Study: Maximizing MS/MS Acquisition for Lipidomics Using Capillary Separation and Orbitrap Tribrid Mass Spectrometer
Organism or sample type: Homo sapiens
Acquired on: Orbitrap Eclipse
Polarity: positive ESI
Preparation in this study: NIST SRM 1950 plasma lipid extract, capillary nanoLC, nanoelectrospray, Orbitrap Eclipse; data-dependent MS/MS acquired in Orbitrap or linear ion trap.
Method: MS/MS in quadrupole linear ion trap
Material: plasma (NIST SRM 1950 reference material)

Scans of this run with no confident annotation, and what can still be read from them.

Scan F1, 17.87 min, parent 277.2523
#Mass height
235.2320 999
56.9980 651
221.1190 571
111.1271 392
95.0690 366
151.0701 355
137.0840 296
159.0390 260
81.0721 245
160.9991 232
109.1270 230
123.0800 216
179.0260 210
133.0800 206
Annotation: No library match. Formula: undetermined.

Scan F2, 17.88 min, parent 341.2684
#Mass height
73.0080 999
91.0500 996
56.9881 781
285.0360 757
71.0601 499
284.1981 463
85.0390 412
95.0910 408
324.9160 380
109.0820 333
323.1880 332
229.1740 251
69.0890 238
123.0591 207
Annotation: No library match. Formula: undetermined.

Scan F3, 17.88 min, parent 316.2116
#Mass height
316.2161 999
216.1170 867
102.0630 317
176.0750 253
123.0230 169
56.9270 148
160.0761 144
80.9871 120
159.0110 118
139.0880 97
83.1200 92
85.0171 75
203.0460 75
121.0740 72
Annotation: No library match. Formula: undetermined.

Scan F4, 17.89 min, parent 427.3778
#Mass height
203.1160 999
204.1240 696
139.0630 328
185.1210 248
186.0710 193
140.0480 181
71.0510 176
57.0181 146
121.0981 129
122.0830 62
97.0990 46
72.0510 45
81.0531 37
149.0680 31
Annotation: The ion is C26H51O4+. A better scan would help confirm this. Some main peaks are unassigned, so the spectrum may be mixed.

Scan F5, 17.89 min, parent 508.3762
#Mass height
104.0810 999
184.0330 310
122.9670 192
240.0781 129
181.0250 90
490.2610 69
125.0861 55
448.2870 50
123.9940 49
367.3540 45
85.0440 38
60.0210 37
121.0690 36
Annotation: Tentative composition C26H55NO6P+.

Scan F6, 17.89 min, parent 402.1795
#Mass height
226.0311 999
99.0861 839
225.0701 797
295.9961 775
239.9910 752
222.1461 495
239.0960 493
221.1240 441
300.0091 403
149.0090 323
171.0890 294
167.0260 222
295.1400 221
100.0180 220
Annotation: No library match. Formula: undetermined.

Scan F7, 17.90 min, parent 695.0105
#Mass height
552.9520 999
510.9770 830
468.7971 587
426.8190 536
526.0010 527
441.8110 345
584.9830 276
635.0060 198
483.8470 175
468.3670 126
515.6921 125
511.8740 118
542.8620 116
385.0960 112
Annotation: Reads as inorganic or metal-containing ion.

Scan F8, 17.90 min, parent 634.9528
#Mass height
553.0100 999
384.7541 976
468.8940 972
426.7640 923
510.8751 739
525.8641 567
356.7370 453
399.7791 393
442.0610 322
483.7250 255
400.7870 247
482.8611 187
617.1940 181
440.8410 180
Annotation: Reads as inorganic or metal-containing ion.

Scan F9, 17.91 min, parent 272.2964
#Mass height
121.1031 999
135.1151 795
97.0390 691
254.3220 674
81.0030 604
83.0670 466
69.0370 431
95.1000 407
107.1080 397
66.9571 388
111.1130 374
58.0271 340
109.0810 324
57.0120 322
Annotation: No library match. Formula: undetermined.

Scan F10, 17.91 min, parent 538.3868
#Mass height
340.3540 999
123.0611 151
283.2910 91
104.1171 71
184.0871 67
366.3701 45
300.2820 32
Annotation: Tentative composition C27H57NO7P+. A better scan would help confirm this.

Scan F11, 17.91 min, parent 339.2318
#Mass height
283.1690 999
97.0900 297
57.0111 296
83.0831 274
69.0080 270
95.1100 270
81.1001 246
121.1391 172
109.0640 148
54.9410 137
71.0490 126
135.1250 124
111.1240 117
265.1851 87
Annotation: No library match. Formula: undetermined. Losses from the precursor: C4H8 to 283.1690.

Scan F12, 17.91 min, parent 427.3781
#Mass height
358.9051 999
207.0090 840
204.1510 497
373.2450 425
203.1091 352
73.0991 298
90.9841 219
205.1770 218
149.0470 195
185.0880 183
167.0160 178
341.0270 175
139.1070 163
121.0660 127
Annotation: Tentative composition C26H51O4+. Some main peaks are unassigned, so the spectrum may be mixed.

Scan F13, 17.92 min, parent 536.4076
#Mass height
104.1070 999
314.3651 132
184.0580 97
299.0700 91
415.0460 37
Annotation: Tentative composition C28H59NO6P+.
Annotated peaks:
  104.1070 = C5H14NO+

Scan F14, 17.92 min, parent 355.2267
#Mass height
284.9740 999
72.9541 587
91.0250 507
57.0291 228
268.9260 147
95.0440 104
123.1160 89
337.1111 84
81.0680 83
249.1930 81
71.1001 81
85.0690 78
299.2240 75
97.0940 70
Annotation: Tentative composition C23H31O3+.

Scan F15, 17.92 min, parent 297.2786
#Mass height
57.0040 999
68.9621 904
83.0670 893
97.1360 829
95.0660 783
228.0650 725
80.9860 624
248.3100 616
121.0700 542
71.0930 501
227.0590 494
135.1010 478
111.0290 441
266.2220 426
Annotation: The ion is C19H37O2+. A better scan would help confirm this. Some main peaks are unassigned, so the spectrum may be mixed.

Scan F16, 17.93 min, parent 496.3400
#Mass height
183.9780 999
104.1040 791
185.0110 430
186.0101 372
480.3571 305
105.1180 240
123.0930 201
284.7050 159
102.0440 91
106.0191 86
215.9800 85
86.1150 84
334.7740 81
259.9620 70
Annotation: Tentative composition C24H51NO7P+.

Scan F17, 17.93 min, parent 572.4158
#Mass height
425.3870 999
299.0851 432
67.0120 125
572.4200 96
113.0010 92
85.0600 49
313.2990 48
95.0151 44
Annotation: The ion is C31H58NO8+. A better scan would help confirm this.

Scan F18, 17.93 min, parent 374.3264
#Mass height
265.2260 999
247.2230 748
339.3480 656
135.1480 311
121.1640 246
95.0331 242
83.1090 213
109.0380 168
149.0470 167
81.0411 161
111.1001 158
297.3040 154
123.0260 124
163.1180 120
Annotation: The ion is C21H44NO4+. A better scan would help confirm this. Some main peaks are unassigned, so the spectrum may be mixed.

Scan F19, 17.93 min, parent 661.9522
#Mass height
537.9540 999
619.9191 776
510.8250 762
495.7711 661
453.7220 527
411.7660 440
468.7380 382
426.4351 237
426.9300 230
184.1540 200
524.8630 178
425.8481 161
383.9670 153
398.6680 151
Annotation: Reads as inorganic or metal-containing ion.

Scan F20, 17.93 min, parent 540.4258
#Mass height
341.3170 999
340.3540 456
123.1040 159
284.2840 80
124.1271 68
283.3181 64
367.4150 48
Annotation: The ion is C31H58NO6+. A better scan would help confirm this. Some main peaks are unassigned, so the spectrum may be mixed.

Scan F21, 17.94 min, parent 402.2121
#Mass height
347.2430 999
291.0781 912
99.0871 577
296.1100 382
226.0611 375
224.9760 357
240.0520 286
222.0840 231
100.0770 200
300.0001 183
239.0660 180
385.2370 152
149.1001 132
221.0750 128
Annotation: Reads as siloxane background ion. A better scan would help confirm this.

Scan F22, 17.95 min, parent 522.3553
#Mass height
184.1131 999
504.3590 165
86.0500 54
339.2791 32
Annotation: Tentative composition C26H53NO7P+. A better scan would help confirm this.

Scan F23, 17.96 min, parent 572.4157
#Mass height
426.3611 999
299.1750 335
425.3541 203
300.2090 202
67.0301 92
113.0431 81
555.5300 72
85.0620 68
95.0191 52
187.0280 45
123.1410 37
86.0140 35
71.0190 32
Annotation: The ion is C31H58NO8+. A better scan would help confirm this.

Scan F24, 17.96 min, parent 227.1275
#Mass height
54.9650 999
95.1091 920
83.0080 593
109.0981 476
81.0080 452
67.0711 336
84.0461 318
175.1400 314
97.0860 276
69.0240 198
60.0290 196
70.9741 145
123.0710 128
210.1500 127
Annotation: The ion is C12H19O4+. A better scan would help confirm this. Some main peaks are unassigned, so the spectrum may be mixed.

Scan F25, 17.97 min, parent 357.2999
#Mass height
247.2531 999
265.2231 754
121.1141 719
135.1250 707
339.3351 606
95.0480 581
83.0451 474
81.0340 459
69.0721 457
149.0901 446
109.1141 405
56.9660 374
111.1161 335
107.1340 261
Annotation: Tentative composition C21H41O4+. Some main peaks are unassigned, so the spectrum may be mixed.

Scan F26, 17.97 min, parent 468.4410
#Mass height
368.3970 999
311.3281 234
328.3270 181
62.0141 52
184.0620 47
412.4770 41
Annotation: The ion is C29H58NO3+. A better scan would help confirm this.

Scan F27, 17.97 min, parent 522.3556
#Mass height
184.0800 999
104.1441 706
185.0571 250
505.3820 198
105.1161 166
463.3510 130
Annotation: Tentative composition C26H53NO7P+.

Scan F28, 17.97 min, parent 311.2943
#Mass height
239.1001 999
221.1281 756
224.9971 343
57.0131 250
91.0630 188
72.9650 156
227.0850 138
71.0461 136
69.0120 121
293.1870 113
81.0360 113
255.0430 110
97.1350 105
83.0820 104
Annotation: Tentative composition C20H39O2+. Some main peaks are unassigned, so the spectrum may be mixed.

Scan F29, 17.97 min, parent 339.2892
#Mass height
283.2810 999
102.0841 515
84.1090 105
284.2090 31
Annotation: The ion is C21H39O3+. A better scan would help confirm this. Some main peaks are unassigned, so the spectrum may be mixed.
